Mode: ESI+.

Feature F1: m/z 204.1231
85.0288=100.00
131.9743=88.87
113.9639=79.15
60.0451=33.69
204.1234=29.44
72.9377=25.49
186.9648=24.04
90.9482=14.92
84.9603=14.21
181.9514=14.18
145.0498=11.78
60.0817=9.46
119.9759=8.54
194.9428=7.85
Ion formula C9H18NO4+; adduct and structure open. Much of the strong signal is not assigned to this ion. Retention time: 4.3 min.

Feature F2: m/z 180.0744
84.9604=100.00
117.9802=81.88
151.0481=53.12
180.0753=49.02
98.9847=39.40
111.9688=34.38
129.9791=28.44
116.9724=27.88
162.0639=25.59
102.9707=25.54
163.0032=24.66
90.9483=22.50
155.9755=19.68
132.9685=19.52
Neutral losses: H2O to 162.0639. Formula: undetermined. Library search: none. Retention time: 4.4 min.

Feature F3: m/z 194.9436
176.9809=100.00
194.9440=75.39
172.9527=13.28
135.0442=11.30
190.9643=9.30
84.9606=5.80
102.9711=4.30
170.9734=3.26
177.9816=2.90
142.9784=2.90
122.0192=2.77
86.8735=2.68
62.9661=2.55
Reads as inorganic or metal-containing ion. Confidence 0.80. Retention time: 4.5 min.

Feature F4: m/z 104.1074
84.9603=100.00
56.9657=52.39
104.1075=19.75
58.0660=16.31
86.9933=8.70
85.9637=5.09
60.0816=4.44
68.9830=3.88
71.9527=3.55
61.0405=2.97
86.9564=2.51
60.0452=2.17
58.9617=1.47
Ion formula probably C5H14NO+. Much of the strong signal is not assigned to this ion. Retention time: 4.6 min.

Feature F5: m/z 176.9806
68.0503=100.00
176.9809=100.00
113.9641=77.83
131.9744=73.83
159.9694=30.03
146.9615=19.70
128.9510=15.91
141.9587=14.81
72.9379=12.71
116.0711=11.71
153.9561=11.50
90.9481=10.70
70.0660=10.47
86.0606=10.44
Reads as inorganic or metal-containing ion. Confidence 0.80. Retention time: 4.6 min.

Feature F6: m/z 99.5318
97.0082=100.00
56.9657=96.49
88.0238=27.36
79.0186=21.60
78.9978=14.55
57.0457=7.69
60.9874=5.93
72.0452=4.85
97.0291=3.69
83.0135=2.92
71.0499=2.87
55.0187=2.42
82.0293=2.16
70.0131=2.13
Formula: undetermined. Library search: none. Retention time: 4.7 min.

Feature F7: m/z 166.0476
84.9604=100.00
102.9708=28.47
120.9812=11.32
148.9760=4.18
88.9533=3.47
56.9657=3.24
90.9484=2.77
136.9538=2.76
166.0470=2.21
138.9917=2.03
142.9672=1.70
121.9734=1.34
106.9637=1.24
Ion formula C6H9NNaO3+; adduct and structure open. This ion alone may not settle the call. Much of the strong signal is not assigned to this ion. Retention time: 4.7 min.

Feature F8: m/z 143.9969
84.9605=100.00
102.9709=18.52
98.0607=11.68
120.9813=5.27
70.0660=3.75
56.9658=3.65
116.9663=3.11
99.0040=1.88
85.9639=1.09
Reads as calcium adduct ion (CaC4H5N2Na+). Confidence 0.80. Retention time: 4.7 min.

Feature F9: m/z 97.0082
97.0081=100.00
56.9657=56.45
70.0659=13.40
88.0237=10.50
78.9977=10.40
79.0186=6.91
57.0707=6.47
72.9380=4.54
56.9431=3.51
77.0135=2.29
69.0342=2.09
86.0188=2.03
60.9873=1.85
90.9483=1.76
Neutral losses: H2O to 78.9977. Formula: undetermined. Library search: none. Retention time: 4.7 min.

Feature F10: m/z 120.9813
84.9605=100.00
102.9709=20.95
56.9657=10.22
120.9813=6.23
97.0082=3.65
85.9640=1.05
Reads as inorganic or metal-containing ion. Confidence 0.80. Retention time: 4.9 min.

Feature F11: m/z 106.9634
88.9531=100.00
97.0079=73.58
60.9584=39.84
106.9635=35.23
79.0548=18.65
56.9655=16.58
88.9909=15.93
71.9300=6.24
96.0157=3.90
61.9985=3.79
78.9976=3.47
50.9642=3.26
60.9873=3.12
Neutral losses: H2O to 88.9531, CH2O2 to 60.9584. Formula: undetermined. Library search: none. Retention time: 5.0 min.

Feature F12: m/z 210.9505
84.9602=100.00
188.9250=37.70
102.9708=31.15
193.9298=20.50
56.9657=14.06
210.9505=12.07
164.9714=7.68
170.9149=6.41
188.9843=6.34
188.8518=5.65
Reads as inorganic or metal-containing ion. Confidence 0.80. Retention time: 5.0 min.

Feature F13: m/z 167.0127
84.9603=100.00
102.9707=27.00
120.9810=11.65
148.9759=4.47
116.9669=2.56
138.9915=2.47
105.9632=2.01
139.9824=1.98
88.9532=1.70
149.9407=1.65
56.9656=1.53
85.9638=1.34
Reads as inorganic or metal-containing ion. Confidence 0.80. Retention time: 5.0 min.

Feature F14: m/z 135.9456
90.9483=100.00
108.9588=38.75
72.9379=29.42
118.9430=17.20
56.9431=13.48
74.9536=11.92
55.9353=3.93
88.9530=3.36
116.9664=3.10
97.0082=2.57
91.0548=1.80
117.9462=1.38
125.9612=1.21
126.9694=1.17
Reads as inorganic or metal-containing ion. Confidence 0.80. Retention time: 5.1 min.

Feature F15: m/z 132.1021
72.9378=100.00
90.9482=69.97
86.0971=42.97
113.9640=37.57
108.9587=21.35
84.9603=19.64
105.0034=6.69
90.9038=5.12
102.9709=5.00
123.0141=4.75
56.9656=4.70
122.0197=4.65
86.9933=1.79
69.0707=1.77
Ion formula C6H14NO2+; adduct and structure open. Much of the strong signal is not assigned to this ion. Retention time: 5.2 min.

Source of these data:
Sample origin: Equus caballus
Run details: material: blood plasma; method: dd-MS2 acquisition
Title: Metabolomics Workbench ST000244 - GNPS - Metabolomic Diagnosis in Horse
MassIVE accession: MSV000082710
